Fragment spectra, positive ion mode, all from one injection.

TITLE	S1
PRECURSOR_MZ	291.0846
- 119.048|18 <C8H7O+>
- 123.042|37
- 123.048|60
- 139.039|100 <C7H7O3+>
- 140.038|6
- 140.047|13
- 147.047|16
- 161.056|11
- 163.027|9
- 165.054|10 <C9H9O3+>
//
[M+H]+ of C15H14O6; a weak lead is epicatechin, Oc1cc(O)c2c(c1)OC(c1ccc(O)c(O)c1)C(O)C2 or something close to it. Likely class: Flavonoids. RT = 0.3 min Collision energy 20.
Chance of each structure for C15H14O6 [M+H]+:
epicatechin, Oc1cc(O)c2c(c1)OC(c1ccc(O)c(O)c1)C(O)C2 0.35
3`,4,4`,5,7-Pentahydroxyflavan, Oc1cc(O)c2c(c1)OC(c1ccc(O)c(O)c1)CC2O 0.13
2-(2,3-dihydroxyphenyl)-3,4-dihydro-2H-chromene-3,5,7-triol, Oc1cc(O)c2c(c1)OC(c1cccc(O)c1O)C(O)C2 0.05
other 0.47

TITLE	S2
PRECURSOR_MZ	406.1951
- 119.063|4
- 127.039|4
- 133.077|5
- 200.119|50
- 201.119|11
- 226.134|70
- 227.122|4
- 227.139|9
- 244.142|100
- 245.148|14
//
Precursor loses C6H10O5 to 244.142, C6H12O6 to 226.134. RT = 0.3 min Collision energy 20.

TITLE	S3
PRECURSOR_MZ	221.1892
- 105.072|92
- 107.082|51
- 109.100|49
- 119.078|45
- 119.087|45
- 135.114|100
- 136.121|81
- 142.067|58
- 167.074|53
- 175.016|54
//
Tentative composition C15H25O+. Some main peaks are unassigned, so the spectrum may be mixed. RT = 0.3 min Collision energy 20.

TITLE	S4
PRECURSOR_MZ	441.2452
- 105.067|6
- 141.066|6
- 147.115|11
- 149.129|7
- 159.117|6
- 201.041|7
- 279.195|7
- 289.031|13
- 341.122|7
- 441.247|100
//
Precursor loses C6H10O5 to 279.195. RT = 0.3 min Collision energy 20.

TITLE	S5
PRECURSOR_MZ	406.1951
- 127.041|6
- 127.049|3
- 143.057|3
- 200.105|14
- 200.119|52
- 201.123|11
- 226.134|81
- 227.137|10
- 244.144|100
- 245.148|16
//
Precursor loses C6H10O5 to 244.144, C6H12O6 to 226.134. Candidate ion formulas, none certain: C20H28N3O6+, score 0.30. RT = 0.3 min Collision energy 20.

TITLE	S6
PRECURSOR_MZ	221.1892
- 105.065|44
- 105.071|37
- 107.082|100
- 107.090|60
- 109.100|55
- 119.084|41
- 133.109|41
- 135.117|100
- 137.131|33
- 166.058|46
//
Tentative composition C15H25O+. Some main peaks are unassigned, so the spectrum may be mixed. RT = 0.3 min Collision energy 20.

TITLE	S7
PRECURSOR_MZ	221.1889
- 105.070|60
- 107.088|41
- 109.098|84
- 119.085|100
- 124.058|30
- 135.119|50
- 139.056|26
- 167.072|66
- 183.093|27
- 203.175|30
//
Tentative composition C15H25O+. Some main peaks are unassigned, so the spectrum may be mixed. RT = 0.3 min Collision energy 20.

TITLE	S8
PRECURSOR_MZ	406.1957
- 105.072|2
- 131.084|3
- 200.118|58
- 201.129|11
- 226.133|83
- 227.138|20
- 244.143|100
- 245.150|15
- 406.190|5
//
Precursor loses C6H10O5 to 244.143, C6H12O6 to 226.133. RT = 0.4 min Collision energy 20.

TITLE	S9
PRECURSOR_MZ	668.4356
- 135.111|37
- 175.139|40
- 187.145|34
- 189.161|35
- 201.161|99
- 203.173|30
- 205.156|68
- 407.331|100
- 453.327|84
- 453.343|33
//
Tentative composition C36H62NO10+. Some main peaks are unassigned, so the spectrum may be mixed. RT = 0.4 min Collision energy 20.

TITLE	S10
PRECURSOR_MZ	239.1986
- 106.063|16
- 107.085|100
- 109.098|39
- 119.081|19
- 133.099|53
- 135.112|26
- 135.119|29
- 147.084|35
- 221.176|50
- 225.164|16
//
Tentative composition C15H27O2+. Some main peaks are unassigned, so the spectrum may be mixed. RT = 0.4 min Collision energy 20.

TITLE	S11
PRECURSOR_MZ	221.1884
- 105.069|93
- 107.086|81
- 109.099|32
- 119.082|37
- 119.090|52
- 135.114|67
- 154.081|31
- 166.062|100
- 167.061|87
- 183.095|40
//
Ion formula C15H25O+; adduct and structure open. A better scan would help confirm this. Some main peaks are unassigned, so the spectrum may be mixed. RT = 0.4 min Collision energy 20.

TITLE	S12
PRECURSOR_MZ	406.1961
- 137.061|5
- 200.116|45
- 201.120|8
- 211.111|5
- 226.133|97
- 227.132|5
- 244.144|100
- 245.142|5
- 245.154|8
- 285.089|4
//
Precursor loses C6H10O5 to 244.144, C6H12O6 to 226.133. RT = 0.4 min Collision energy 20.

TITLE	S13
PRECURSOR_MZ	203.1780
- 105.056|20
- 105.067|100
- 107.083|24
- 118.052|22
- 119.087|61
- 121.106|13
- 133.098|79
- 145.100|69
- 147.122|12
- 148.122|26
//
Tentative composition C15H23+. Possibly formed in the source. Some main peaks are unassigned, so the spectrum may be mixed. RT = 0.4 min Collision energy 20.

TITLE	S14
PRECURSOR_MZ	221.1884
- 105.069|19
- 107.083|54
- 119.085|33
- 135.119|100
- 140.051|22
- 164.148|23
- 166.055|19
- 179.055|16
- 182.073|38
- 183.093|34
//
Tentative composition C15H25O+. Some main peaks are unassigned, so the spectrum may be mixed. RT = 0.4 min Collision energy 20.

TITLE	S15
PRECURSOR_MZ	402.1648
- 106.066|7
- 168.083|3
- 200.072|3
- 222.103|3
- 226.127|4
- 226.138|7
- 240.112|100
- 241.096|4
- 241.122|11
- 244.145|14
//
Precursor loses C6H10O5 to 240.112. Candidate ion formulas, none certain: C20H24N3O6+, score 0.31. RT = 0.4 min Collision energy 20.

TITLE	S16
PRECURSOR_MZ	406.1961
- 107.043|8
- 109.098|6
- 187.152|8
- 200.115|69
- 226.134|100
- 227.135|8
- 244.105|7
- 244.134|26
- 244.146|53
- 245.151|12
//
Precursor loses C6H10O5 to 244.146, C6H12O6 to 226.134. RT = 0.4 min Collision energy 20.

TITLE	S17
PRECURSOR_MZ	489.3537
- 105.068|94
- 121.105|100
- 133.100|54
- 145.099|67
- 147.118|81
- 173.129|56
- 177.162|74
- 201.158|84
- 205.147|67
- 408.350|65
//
Tentative composition C30H49O5+. Some main peaks are unassigned, so the spectrum may be mixed. RT = 0.4 min Collision energy 20.

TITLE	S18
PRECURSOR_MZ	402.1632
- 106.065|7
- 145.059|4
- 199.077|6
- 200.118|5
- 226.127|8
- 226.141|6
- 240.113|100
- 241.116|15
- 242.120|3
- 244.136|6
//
Precursor loses C6H10O5 to 240.113. Small ions: 106.065 C7H8N+. RT = 0.4 min Collision energy 20.

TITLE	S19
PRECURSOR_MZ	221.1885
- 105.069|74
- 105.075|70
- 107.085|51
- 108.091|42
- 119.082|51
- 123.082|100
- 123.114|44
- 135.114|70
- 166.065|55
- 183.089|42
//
Tentative composition C15H25O+. A better scan would help confirm this. Some main peaks are unassigned, so the spectrum may be mixed. RT = 0.4 min Collision energy 20.

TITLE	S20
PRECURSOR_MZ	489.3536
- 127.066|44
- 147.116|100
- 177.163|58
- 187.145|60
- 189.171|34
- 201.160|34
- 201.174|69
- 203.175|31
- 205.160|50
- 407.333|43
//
[M+H]+ of C30H48O5; a weak lead is euscaphic acid, CC1CCC2(C(=O)O)CCC3(C)C(=CCC4C5(C)CC(O)C(O)C(C)(C)C5CCC43C)C2C1(C)O or something close to it. Some main peaks are unassigned, so the spectrum may be mixed. RT = 0.4 min Collision energy 20.

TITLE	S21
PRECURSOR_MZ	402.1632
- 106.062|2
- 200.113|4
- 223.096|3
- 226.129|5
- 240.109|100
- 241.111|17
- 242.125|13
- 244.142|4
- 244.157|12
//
Candidate ion formulas, none certain: C20H24N3O6+, score 0.40. RT = 0.4 min Collision energy 20.

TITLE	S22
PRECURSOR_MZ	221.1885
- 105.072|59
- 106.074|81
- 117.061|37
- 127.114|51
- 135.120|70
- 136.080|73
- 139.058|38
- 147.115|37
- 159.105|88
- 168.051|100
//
Tentative composition C15H25O+. A better scan would help confirm this. Some main peaks are unassigned, so the spectrum may be mixed. RT = 0.4 min Collision energy 20.

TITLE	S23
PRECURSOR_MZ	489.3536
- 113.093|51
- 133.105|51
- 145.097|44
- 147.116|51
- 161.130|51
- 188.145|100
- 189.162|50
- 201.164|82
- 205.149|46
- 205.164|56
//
Ion formula C30H49O5+; adduct and structure open. Some main peaks are unassigned, so the spectrum may be mixed. RT = 0.4 min Collision energy 20.

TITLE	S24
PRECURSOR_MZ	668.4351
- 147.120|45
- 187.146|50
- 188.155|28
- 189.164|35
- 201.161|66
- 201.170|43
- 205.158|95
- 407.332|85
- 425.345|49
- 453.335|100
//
Ion formula C36H62NO10+; adduct and structure open. Some main peaks are unassigned, so the spectrum may be mixed. RT = 0.4 min Collision energy 20.

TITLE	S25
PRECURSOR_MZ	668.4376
- 146.092|28
- 189.164|56 <C14H21+>
- 201.163|92 <C15H21+>
- 205.158|100 <C14H21O+>
- 407.329|87
- 408.305|46
- 425.344|45 <C29H45O2+>
- 453.340|71 <C23H49O8+>
- 454.335|45 <C22H48NO8+>
- 471.349|42 <C30H47O4+>
//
Tentative composition C36H62NO10+. Likely class: Prenol lipids. RT = 0.4 min Collision energy 20.

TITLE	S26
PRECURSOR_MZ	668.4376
- 147.119|37
- 173.135|53
- 189.159|36
- 201.164|96 <C15H21+>
- 203.181|73 <C15H23+>
- 205.159|100 <C14H21O+>
- 407.335|54 <C22H47O6+>
- 425.341|35 <C29H45O2+>
- 426.349|50
- 453.329|98
//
Tentative composition C36H62NO10+. Likely class: Prenol lipids. RT = 0.4 min Collision energy 20.

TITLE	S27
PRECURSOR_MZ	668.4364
- 187.147|42 <C14H19+>
- 189.164|43 <C14H21+>
- 199.150|28 <C15H19+>
- 201.165|42 <C15H21+>
- 205.158|65 <C14H21O+>
- 219.172|28
- 407.319|100 <C25H43O4+>
- 425.343|72 <C29H45O2+>
- 435.326|49
- 471.350|30
//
Tentative composition C36H62NO10+. Likely class: Prenol lipids. RT = 0.4 min Collision energy 20.

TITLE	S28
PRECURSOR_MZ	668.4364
- 163.139|59
- 163.148|73 <C12H19+>
- 185.121|50
- 201.156|78
- 201.166|100 <C15H21+>
- 205.159|94 <C14H21O+>
- 219.167|70
- 407.323|53
- 425.335|72
- 453.332|63
//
Tentative composition C36H62NO10+. Likely class: Prenol lipids. RT = 0.5 min Collision energy 20.

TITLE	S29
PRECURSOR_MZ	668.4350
- 187.153|58
- 189.163|44 <C14H21+>
- 201.164|82 <C15H21+>
- 205.156|100
- 213.162|41 <C16H21+>
- 219.169|90
- 407.335|91 <C22H47O6+>
- 425.315|45
- 453.345|52 <C23H49O8+>
- 471.347|41 <C30H47O4+>
//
Ion formula C36H62NO10+; adduct and structure open. Likely class: Prenol lipids. RT = 0.5 min Collision energy 20.

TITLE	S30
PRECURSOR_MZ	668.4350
- 149.125|100
- 187.142|40
- 189.163|42 <C14H21+>
- 201.162|67 <C15H21+>
- 205.145|37
- 205.159|70 <C14H21O+>
- 407.358|31
- 425.344|63 <C29H45O2+>
- 453.344|64 <C23H49O8+>
- 633.376|30
//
Ion formula C36H62NO10+; adduct and structure open. Likely class: Prenol lipids. RT = 0.5 min Collision energy 20.

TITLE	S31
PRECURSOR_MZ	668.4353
- 187.155|25
- 201.162|38 <C15H21+>
- 203.179|36 <C15H23+>
- 205.157|100 <C14H21O+>
- 206.155|25 <C13H20NO+>
- 407.332|27 <C22H47O6+>
- 408.329|55 <C21H46NO6+>
- 425.340|26 <C29H45O2+>
- 453.317|38 <C26H45O6+>
- 454.329|23
//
Tentative composition C36H62NO10+. Likely class: Prenol lipids. RT = 0.5 min Collision energy 20.

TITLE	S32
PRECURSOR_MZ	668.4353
- 187.145|57
- 189.147|31 <C10H21O3+>
- 189.160|100
- 201.160|56
- 203.175|32
- 205.158|35 <C14H21O+>
- 407.326|29
- 425.328|42 <C25H45O5+>
- 453.345|32 <C23H49O8+>
- 471.343|28 <C30H47O4+>
//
Tentative composition C36H62NO10+. Likely class: Prenol lipids. RT = 0.5 min Collision energy 20.

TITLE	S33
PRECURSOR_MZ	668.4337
- 177.157|34
- 201.160|40
- 201.170|42
- 203.180|35 <C15H23+>
- 205.164|41
- 207.170|49
- 219.175|34 <C15H23O+>
- 407.305|83
- 425.345|44 <C29H45O2+>
- 453.331|100
//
Tentative composition C36H62NO10+. Likely class: Prenol lipids. RT = 0.5 min Collision energy 20.

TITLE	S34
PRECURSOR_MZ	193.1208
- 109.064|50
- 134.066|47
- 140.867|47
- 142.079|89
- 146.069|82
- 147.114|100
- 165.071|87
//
Ion formula C12H17O2+; adduct and structure open. A better scan would help confirm this. Some main peaks are unassigned, so the spectrum may be mixed. RT = 0.5 min Collision energy 20.

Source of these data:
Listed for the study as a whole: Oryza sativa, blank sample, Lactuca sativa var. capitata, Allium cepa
Mass spectrometer: Waters Xevo G2 Q-Tof
Sample metadata: organism: Fragaria x ananassa; tissue: calyx
Dataset: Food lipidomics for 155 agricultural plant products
